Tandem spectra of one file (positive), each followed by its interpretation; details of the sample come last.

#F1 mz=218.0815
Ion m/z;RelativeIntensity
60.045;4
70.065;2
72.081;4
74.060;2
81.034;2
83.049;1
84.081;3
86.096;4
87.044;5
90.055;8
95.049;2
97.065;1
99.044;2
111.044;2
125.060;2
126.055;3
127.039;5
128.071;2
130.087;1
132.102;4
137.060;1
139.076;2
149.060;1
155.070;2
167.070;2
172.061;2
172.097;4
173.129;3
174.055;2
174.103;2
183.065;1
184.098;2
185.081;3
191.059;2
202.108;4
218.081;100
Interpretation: Tentative composition C12H12NO3+. This ion alone may not settle the call. tR 0.7 min.

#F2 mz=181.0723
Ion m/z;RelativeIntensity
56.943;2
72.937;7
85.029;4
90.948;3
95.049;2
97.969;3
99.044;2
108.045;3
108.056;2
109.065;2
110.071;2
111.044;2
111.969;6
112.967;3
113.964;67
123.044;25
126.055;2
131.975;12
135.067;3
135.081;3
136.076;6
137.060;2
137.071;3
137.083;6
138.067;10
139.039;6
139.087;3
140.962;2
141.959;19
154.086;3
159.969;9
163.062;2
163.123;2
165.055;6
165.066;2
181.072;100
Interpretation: Ion formula C7H9N4O2+; adduct and structure open. tR 0.6 min.

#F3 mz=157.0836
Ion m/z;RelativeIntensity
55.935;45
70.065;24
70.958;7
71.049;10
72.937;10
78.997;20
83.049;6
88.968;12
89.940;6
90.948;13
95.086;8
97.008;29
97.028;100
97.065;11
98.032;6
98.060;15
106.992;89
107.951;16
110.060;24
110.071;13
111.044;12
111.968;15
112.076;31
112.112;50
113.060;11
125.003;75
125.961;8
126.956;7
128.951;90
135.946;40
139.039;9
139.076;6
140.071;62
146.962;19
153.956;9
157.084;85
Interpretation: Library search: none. No confident formula. By mass alone: 113.060 C6H9O2+, 112.076 C6H10NO+, 111.044 C6H7O2+, 110.071 C5H8N3+, 110.060 C6H8NO+, 98.060 C5H8NO+, 97.028 C5H5O2+, 83.049 C5H7O+. tR 0.6 min.

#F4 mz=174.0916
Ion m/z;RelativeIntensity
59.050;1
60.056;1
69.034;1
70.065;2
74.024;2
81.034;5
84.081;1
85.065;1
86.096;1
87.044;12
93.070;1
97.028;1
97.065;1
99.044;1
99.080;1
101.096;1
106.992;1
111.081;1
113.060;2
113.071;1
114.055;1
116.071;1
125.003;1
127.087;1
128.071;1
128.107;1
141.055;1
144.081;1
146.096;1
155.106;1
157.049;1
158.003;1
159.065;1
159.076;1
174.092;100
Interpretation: Tentative composition C11H12NO+. A better scan would help confirm this. tR 0.7 min.

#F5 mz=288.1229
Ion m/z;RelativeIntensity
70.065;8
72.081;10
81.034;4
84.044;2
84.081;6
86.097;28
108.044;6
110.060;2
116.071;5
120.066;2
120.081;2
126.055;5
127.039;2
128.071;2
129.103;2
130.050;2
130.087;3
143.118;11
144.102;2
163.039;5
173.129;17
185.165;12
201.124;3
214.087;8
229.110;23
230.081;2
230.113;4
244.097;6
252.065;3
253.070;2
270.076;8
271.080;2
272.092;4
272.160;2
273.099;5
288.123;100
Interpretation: Tentative composition C16H18NO4+. Estimated probability 0.59. tR 0.6 min.
Peak formulas, by exact mass: m/z 288.123 C16H18NO4+ precursor | m/z 273.099 C15H15NO4+• | m/z 272.092 C15H14NO4+ loss of CH4 | m/z 244.097 C14H14NO3+ loss of C2H4O | m/z 230.081 C13H12NO3+ loss of C3H6O | m/z 229.110 C14H15NO2+• | m/z 214.087 C13H12NO2+ loss of C3H6O2 | m/z 163.039 C9H7O3+ loss of C7H11NO | m/z 130.087 C6H12NO2+ loss of C10H6O2 | m/z 130.050 C5H8NO3+ loss of C11H10O | m/z 128.071 C6H10NO2+ loss of C10H8O2 | m/z 127.039 C6H7O3+ loss of C10H11NO | m/z 126.055 C6H8NO2+ loss of C10H10O2 | m/z 120.081 C8H10N+ loss of C8H8O4 | m/z 120.066 C4H10NO3+ loss of C12H8O | m/z 116.071 C5H10NO2+ loss of C11H8O2 | m/z 110.060 C6H8NO+ loss of C10H10O3 | m/z 108.044 C6H6NO+ loss of C10H12O3 | m/z 86.097 C5H12N+ | m/z 84.081 C5H10N+ | m/z 84.044 C4H6NO+ | m/z 81.034 C5H5O+ | m/z 72.081 C4H10N+ | m/z 70.065 C4H8N+

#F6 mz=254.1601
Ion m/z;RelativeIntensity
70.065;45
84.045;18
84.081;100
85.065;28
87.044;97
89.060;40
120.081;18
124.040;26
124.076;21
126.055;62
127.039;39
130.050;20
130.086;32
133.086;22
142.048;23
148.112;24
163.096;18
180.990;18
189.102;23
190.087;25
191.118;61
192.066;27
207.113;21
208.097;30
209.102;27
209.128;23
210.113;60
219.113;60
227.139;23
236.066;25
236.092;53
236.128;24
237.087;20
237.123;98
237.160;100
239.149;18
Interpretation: Tentative composition C10H24NO6+. A better scan would help confirm this. tR 0.6 min.

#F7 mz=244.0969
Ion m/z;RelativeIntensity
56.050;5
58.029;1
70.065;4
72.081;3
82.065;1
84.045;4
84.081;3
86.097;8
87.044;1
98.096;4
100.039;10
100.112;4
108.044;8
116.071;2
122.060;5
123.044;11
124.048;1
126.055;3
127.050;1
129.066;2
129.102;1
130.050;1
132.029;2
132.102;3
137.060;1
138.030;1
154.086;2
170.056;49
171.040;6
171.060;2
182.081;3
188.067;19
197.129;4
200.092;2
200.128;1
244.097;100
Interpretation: Ion formula C14H14NO3+; adduct and structure open. A better scan would help confirm this. tR 0.6 min.

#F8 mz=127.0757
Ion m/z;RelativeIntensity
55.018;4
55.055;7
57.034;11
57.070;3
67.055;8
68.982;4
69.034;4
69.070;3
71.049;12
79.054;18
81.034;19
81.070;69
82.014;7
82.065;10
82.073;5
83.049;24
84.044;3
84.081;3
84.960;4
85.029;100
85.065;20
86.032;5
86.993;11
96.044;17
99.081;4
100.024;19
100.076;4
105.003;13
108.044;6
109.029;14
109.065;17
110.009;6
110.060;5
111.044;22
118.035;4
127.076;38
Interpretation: Likely formula C7H10O2 ([M+H]+, ion C7H11O2+). Estimated probability 0.75. tR 0.6 min.
Ranked candidates for C7H10O2 [M+H]+: 2-oxohept-3-enal, CCCC=CC(=O)C=O, p=4% | 5-propylfuran-3-one, CCCC1=CC(=O)CO1, p=4% | 2-propylbut-2-enedial, CCCC(C=O)=CC=O, p=4% | 4-oxohept-2-enal, CCCC(=O)C=CC=O, p=4% | none of these, p=84%
Peak formulas, by exact mass: m/z 127.076 C7H11O2+ precursor | m/z 111.044 C6H7O2+ loss of CH4 | m/z 109.065 C7H9O+ loss of H2O | m/z 99.081 C6H11O+ loss of CO | m/z 85.065 C5H9O+ loss of C2H2O | m/z 85.029 C4H5O2+ loss of C3H6 | m/z 83.049 C5H7O+ loss of C2H4O | m/z 81.070 C6H9+ loss of CH2O2 | m/z 81.034 C5H5O+ loss of C2H6O | m/z 79.054 C6H7+ loss of CH4O2 | m/z 71.049 C4H7O+ loss of C3H4O | m/z 69.034 C4H5O+ loss of C3H6O | m/z 67.055 C5H7+ loss of C2H4O2 | m/z 57.034 C3H5O+ loss of C4H6O | m/z 55.055 C4H7+ loss of C3H4O2 | m/z 55.018 C3H3O+ loss of C4H8O

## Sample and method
Sample origin: Homo sapiens
Mass spectrometer: Q Exactive
Study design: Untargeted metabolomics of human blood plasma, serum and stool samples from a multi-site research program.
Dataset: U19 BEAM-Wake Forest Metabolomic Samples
Keywords: Serum, Plasma, Fecal
Accession: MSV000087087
